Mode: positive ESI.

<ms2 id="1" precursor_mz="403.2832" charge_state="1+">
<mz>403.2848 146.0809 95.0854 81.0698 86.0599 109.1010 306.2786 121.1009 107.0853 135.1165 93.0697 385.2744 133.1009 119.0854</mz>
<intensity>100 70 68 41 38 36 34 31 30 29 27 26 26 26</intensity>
<ann>"C25H39O4+ (precursor)" "" "C7H11+" "C6H9+" "" "C8H13+" "" "" "C8H11+" "C10H15+" "C7H9+" "C25H37O3+ (H2O lost)" "C10H13+" "C9H11+"</ann>
</ms2>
The ion is C25H39O4+. Estimated probability 1.00. Retention time: 6.3 min.

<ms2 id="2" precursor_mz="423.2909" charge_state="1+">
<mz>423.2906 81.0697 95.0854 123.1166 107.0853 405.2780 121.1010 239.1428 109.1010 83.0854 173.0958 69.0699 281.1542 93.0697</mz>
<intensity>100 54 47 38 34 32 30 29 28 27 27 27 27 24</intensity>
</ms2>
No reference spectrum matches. Formula: undetermined. Small ions: 123.1166 C9H15+, 109.1010 C8H13+, 107.0853 C8H11+, 95.0854 C7H11+, 93.0697 C7H9+, 83.0854 C6H11+, 81.0697 C6H9+, 69.0699 C5H9+. Retention time: 6.3 min.

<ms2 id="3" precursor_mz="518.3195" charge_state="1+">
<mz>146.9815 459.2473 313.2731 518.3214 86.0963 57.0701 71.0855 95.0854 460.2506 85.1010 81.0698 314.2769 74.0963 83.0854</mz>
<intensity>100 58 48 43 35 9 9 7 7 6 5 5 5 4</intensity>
<ann>"C2H5NaO4P+" "C21H41NaO7P+ (C3H9N lost)" "C19H37O3+" "C24H50NNaO7P+ (precursor)" "C5H12N+" "C4H9+" "C5H11+" "C7H11+" "" "C6H13+" "C6H9+" "" "C4H12N+" "C6H11+"</ann>
</ms2>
Likely the lipid LPC 16:0 (C24H50NO7P, [M+Na]+). Estimated probability 0.72. Retention time: 6.3 min.

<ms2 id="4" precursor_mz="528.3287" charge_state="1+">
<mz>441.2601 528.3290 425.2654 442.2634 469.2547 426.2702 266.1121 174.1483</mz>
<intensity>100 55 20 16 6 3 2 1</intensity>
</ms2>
Ion formula probably C31H46NO6+. A better scan would help confirm this. Retention time: 6.3 min.

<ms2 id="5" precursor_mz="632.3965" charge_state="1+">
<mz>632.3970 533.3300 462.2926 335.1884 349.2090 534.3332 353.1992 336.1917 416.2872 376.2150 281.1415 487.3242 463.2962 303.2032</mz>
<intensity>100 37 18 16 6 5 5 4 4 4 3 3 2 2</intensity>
<ann>"C31H55N5NaO7+ (precursor)" "C26H46N4NaO6+ (C5H9NO lost)" "" "C11H28N4NaO6+" "C17H30N2NaO4+" "" "" "" "" "C13H31N5NaO6+" "" "C25H44N4NaO4+" "" ""</ann>
</ms2>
Ion formula probably C31H55N5NaO7+. A better scan would help confirm this. Estimated probability 0.60. Retention time: 6.4 min.

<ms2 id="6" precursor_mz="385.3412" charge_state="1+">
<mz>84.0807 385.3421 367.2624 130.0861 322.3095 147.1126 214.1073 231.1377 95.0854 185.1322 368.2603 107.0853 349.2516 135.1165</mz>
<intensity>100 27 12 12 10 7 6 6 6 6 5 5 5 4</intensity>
<ann>"C5H10N+" "C22H45N2O3+ (precursor)" "" "C6H12NO2+" "C21H40NO+ (CH5NO2 lost)" "C6H15N2O2+" "" "" "C7H11+" "C14H17+" "" "C8H11+" "" "C10H15+"</ann>
</ms2>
C22H45N2O3+; most likely C22H44N2O3 as [M+H]+. No structure assigned. Likely class: Carboxylic acids and derivatives. Estimated probability 0.90. Retention time: 6.4 min.
Structure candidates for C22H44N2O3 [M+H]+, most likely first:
  2-amino-6-(hexadecanoylamino)hexanoic acid, CCCCCCCCCCCCCCCC(=O)NCCCCC(N)C(=O)O (18%)
  Lys-C16:0, CCCCCCCCCCCCCCCC(=O)NC(CCCCN)C(=O)O (12%)
  none of these (70%)

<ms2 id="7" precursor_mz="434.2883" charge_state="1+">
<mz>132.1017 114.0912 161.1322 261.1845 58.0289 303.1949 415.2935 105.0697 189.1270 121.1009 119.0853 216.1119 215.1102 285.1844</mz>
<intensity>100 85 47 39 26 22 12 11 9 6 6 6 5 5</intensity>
<ann>"" "" "C12H17+" "C17H25O2+" "" "C19H27O3+" "" "C8H9+" "C13H17O+" "" "C9H11+" "" "" "C19H25O2+"</ann>
</ms2>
Ion formula probably C25H40NO5+. A better scan would help confirm this. Estimated probability 0.79. Retention time: 6.4 min.

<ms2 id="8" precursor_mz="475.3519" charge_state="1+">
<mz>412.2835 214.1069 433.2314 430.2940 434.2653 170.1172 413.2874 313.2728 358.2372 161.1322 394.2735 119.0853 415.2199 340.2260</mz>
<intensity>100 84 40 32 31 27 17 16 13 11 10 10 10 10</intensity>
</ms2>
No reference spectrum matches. Formula: undetermined. Mass differences fit C2H7N to 430.2940. Small ions: 170.1172 C9H16NO2+, 161.1322 C12H17+, 119.0853 C9H11+. Retention time: 6.4 min.

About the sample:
Organism or sample type: Alternaria
Mass spectrometer: Q Exactive
Time: 3 weeks
Extract: ethyl acetate
Material: fungal culture extract
Method: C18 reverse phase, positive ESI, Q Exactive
Data set: Chemical and Genetic Fungal Diversity
Keywords: LCMS, ALTERNARIA
Accession: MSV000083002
